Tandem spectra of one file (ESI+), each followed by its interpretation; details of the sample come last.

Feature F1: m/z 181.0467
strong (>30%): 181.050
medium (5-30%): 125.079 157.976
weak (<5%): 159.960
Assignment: Tentative composition C9H9O4+. This scan alone may not settle the call. tR 175 s.

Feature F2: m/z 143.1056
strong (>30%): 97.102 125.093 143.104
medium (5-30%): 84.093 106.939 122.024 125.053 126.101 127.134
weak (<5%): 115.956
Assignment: Losses from the precursor: CH2O2 to 97.102. Low-mass fragments fit 97.102 C7H13+. tR 199 s.

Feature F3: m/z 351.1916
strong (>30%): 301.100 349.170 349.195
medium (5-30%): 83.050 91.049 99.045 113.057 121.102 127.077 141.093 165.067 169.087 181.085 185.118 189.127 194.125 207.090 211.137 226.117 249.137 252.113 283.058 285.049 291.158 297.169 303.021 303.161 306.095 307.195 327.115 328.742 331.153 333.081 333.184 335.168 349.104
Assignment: Losses from the precursor: H2O to 333.184. Low-mass fragments fit 121.102 C9H13+. tR 220 s.

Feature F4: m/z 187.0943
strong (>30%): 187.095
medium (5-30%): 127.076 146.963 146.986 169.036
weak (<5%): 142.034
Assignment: Tentative composition C9H15O4+. This scan alone may not settle the call. tR 68 s.

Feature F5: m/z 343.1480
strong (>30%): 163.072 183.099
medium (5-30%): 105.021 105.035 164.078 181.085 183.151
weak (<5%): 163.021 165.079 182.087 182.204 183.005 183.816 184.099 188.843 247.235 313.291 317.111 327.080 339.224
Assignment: Ranked ion formulas (unconfirmed): C15H23N2O7+ (71% of fragment height). tR 82 s.

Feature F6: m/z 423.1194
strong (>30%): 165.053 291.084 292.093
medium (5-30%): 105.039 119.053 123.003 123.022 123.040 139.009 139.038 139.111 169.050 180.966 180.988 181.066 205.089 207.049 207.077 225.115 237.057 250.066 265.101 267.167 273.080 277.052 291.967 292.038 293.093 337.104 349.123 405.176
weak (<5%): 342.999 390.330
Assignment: Ranked ion formulas (unconfirmed): C19H23N2O7S+ (96% of fragment height). tR 101 s.

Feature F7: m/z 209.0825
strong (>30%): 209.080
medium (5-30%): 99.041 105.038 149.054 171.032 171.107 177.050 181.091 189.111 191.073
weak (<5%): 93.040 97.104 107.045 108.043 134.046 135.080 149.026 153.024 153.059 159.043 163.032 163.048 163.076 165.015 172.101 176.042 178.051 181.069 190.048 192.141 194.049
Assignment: Tentative composition C11H13O4+. This scan alone may not settle the call. tR 183 s.

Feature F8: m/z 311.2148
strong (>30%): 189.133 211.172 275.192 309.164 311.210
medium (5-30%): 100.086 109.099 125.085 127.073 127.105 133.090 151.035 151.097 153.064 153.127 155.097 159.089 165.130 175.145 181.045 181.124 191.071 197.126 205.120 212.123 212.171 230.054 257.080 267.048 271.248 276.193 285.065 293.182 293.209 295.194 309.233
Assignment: Losses from the precursor: 2 H2O to 275.192. tR 228 s.

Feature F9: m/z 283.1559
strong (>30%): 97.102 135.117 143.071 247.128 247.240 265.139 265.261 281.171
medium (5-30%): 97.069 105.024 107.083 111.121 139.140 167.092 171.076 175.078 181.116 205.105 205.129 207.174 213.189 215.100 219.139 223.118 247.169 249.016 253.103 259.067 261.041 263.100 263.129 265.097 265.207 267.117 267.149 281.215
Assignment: Losses from the precursor: CH2O2 + H2O to 219.139. Low-mass fragments fit 97.102 C7H13+. tR 202 s.

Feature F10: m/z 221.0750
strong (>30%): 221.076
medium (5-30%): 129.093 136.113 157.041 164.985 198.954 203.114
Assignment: Tentative composition C10H14NaO4+. Another ion of the same compound would help confirm this. tR 131 s.

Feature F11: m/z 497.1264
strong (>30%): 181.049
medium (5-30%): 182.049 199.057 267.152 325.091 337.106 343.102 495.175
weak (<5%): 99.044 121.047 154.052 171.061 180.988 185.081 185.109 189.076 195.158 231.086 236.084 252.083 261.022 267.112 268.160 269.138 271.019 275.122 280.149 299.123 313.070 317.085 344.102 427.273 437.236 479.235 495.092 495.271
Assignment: C22H25O13+; most likely C22H24O13 as [M+H]+. No structure assigned. tR 175 s.
Possible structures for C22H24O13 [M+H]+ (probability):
- COc1cc(C(=O)OCC2OC(Oc3ccc(O)c(C(=O)O)c3)C(O)C(O)C2O)cc(OC)c1O 0.24
- none of these 0.76
Annotated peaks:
- 343.102 C15H19O9+ (loss of C7H6O4)
- 337.106 C20H17O5+ (loss of C2H8O8)
- 325.091 C15H17O8+ (loss of C7H8O5)
- 181.049 C9H9O4+

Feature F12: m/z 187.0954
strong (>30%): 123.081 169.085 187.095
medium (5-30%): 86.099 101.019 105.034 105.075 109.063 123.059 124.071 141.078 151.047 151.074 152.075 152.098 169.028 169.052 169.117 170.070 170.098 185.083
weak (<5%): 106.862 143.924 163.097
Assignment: Tentative composition C9H15O4+. tR 133 s.

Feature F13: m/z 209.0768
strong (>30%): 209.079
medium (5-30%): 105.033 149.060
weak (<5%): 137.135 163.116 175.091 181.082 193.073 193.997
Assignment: Losses from the precursor: CO to 181.082, H2S to 175.091. tR 132 s.

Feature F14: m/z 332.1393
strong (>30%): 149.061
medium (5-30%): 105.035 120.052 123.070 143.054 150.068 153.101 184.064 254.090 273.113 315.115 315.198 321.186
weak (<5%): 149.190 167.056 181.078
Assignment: Losses from the precursor: NH3 to 315.115. tR 127 s.

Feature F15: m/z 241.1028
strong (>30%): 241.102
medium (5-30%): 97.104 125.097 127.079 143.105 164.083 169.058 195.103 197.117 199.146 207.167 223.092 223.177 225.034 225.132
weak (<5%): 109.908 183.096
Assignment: Ion formula C10H18NaO5+; adduct and structure open. Another ion of the same compound would help confirm this. tR 170 s.

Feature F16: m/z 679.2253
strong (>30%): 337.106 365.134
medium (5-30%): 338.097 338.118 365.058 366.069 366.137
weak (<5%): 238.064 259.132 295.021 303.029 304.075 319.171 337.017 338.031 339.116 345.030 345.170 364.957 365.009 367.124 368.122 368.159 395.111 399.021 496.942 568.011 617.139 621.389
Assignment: Ranked ion formulas (unconfirmed): C32H39O16+ (92% of fragment height). tR 93 s.

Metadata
Source given for the study: environmental samples
Acquired on: maXis
Material: soil swab near human cadaver
Method: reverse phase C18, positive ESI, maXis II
Treatment: cadaver decomposition
Setting: temperate forest facility
Study: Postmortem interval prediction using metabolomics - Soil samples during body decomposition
